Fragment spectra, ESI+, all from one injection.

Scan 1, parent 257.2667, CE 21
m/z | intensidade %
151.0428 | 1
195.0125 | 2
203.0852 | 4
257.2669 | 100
Ion formula probably C16H34NO+. The selected precursor is its M+1 isotope peak. tR 390 s.

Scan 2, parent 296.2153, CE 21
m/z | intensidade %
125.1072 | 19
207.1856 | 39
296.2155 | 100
Tentative formulas, best first: C16H30N3S+ (79% of fragment height). If C16H30N3S+: peaks explained: 207.1856 C13H23N2+, 125.1072 C7H13N2+. tR 393 s.

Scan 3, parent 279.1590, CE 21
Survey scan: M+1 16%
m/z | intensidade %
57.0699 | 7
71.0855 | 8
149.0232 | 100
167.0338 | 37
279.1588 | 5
[M+H]+ of C16H22O4; best candidate, uncertain: MEHP, CCCCC(CC)COC(=O)c1ccccc1C(=O)O. Likely class: Benzene and substituted derivatives. tR 391 s.
Ranked candidates for C16H22O4 [M+H]+: MEHP, CCCCC(CC)COC(=O)c1ccccc1C(=O)O 67% | Octyl hydrogen phthalate, CCCCCCCCOC(=O)c1ccccc1C(=O)O 4% | none of these 29%
Peaks: 57.0699 C4H9+ | 71.0855 C5H11+ | 149.0232 C8H5O3+ loss of C8H18O | 167.0338 C8H7O4+ loss of C8H16 | 279.1588 C16H23O4+ (precursor)

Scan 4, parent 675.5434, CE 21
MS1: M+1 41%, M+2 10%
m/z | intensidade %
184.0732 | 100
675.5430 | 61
Ion C37H76N2O6P+, likely [M+H]+ of C37H75N2O6P; structure open. A better scan would help confirm this. tR 389 s.
Peaks: 184.0732 C5H15NO4P+ | 675.5430 C37H76N2O6P+ (precursor)

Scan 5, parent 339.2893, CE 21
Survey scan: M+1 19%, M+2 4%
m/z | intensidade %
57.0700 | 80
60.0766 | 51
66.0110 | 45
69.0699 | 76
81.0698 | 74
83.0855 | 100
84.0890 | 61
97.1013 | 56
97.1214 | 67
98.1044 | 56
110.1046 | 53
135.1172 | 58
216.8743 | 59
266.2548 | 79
Ion formula probably C21H39O3+. Possibly formed in the source. tR 389 s.

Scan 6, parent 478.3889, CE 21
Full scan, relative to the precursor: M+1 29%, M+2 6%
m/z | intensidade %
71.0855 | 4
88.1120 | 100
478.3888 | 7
Ion formula probably C29H52NO4+. tR 396 s.
Peaks: 71.0855 C5H11+ | 88.1120 C5H14N+ | 478.3888 C29H52NO4+ (precursor)

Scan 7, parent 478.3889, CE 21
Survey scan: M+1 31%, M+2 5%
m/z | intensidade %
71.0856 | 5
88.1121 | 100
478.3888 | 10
Ion formula probably C29H52NO4+. tR 387 s.
Peaks: 71.0856 C5H11+ | 88.1121 C5H14N+ | 478.3888 C29H52NO4+ (precursor)

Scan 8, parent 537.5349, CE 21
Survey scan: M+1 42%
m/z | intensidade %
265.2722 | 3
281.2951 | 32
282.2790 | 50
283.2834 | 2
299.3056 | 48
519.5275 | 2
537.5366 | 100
Tentatively N-[2-(hexadecanoylamino)ethyl]hexadecanamide, CCCCCCCCCCCCCCCC(=O)NCCNC(=O)CCCCCCCCCCCCCCC or a related isomer (C34H68N2O2, [M+H]+). Likely class: Fatty Acyls. tR 395 s.
Ranked candidates for C34H68N2O2 [M+H]+: N-[2-(hexadecanoylamino)ethyl]hexadecanamide, CCCCCCCCCCCCCCCC(=O)NCCNC(=O)CCCCCCCCCCCCCCC 39% | none of these 61%
Peaks: 281.2951 C18H37N2+ | 282.2790 C18H36NO+ | 299.3056 C18H39N2O+ | 537.5366 C34H69N2O2+ (precursor)

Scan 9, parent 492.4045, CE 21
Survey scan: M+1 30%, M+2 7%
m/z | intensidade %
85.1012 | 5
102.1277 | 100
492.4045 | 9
[M+H]+ of C30H53NO4; best candidate, uncertain: CCCCCCNC(=O)CCC(C)C1CCC2C3C(O)CC4CC(O)CCC4(C)C3CC(O)C12C. tR 389 s.
Ranked candidates for C30H53NO4 [M+H]+: CCCCCCNC(=O)CCC(C)C1CCC2C3C(O)CC4CC(O)CCC4(C)C3CC(O)C12C 51% | CCCCCCNC(=O)CCC(C)C1CCC2C3C(O)C(O)C4CC(O)CCC4(C)C3CCC12C (in silico) 4% | none of these 45%
Peaks: 85.1012 C6H13+ | 102.1277 C6H16N+ | 492.4045 C30H54NO4+ (precursor)

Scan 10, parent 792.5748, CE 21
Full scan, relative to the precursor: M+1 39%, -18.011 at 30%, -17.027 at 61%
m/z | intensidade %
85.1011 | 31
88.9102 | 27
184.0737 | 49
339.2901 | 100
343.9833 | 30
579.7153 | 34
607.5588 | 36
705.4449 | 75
Ion formula probably C42H83NO10P+. Likely class: Glycerophospholipids. tR 396 s.
Peaks: 85.1011 C6H13+ | 184.0737 C5H15NO4P+ | 339.2901 C21H39O3+

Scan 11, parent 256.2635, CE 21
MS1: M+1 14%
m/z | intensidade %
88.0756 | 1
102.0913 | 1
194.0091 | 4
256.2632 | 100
The ion is C16H34NO+. Possibly formed in the source. tR 390 s.

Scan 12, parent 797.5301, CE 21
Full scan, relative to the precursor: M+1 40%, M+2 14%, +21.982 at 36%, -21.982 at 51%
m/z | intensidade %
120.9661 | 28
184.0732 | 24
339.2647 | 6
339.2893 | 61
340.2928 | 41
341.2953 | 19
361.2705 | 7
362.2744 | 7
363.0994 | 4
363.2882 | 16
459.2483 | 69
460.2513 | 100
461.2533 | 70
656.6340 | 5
Ion formula probably C42H79NaO10P+. This ion alone may not settle the call. tR 389 s.

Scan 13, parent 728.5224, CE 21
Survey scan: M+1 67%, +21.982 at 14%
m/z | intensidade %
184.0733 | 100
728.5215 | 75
Ion C40H75NO8P+, likely [M+H]+ of C40H74NO8P; structure open. Likely class: Glycerophospholipids. tR 388 s.
Peaks: 184.0733 C5H15NO4P+ | 728.5215 C40H75NO8P+ (precursor)

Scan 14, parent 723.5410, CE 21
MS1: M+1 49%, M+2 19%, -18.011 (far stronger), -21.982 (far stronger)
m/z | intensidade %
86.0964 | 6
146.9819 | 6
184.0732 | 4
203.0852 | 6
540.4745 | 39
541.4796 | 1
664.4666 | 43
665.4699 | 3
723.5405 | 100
A weak lead: SM 34:2;O2, C39H77N2O6P, [M+Na]+. tR 397 s.
Peaks: 86.0964 C5H12N+ | 146.9819 C2H5NaO4P+ | 203.0852 C16H11+ | 540.4745 C34H63NNaO2+ loss of C5H14NO4P | 664.4666 C36H68NNaO6P+ loss of C3H9N | 723.5405 C39H77N2NaO6P+ (precursor)

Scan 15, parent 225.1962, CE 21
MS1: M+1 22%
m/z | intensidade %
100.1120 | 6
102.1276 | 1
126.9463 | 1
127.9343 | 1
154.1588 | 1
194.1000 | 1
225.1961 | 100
[M+H]+ of C13H24N2O; best candidate, uncertain: Dicyclohexylurea, O=C(NC1CCCCC1)NC1CCCCC1. tR 395 s.
Ranked candidates for C13H24N2O [M+H]+: Dicyclohexylurea, O=C(NC1CCCCC1)NC1CCCCC1 52% | none of these 48%
Peaks: 100.1120 C6H14N+ loss of C7H11NO | 102.1276 C6H16N+ loss of C7H9NO | 154.1588 C10H20N+ loss of C3H5NO | 225.1961 C13H25N2O+ (precursor)

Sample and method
Organism or sample type: Homo sapiens; human cytomegalovirus
Mass spectrometer: Thermo Orbitrap Exploris 240
Material: cultured primary fibroblast cells
Time: 72 hours post infection
Strain: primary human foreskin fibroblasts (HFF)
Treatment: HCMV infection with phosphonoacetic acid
Method: positive mode, reversed phase C18
Dose: 100 ug/mL
Dataset: Measuring PC lipids in HCMV infected fibroblasts treated with phosphonoacetic acid (PAA).
